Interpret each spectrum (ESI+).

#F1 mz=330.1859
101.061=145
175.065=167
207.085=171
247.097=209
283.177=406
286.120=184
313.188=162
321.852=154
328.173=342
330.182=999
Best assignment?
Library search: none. Formula: undetermined. Observed at 124 s.

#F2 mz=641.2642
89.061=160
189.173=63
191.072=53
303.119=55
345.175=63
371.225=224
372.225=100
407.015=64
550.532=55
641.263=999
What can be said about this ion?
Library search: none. Formula: undetermined. Observed at 148 s.

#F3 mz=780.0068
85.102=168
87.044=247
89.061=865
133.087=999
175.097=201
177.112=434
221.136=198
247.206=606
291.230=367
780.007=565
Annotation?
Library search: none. Formula: undetermined. By mass alone: 87.044 C4H7O2+. Observed at 371 s.

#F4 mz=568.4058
255.232=999 [C16H31O2+]
256.235=193
551.378=59 [C28H55O10+ (NH3 lost)]
568.406=276 [C28H58NO10+ (precursor)]
What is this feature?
Ion C28H58NO10+, likely [M+NH4]+ of C28H54O10; structure open. This ion alone may not settle the call. (p = 0.85). Observed at 413 s.

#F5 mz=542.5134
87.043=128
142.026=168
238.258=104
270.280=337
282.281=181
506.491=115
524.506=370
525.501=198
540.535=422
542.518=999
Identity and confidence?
The ion is C33H68NO4+. This scan alone may not settle the call. Observed at 539 s.

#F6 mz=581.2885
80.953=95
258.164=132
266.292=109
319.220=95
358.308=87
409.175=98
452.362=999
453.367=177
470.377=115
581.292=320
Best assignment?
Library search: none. Formula: undetermined. Observed at 582 s.

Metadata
Species: Homo sapiens
MS platform: maXis impact HD
Extract: 90% ethanol-water
Method: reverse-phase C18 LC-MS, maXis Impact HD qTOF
Material: stool (fecal swab)
Dataset: American Gut Phase 1 - Metabolomics
Repository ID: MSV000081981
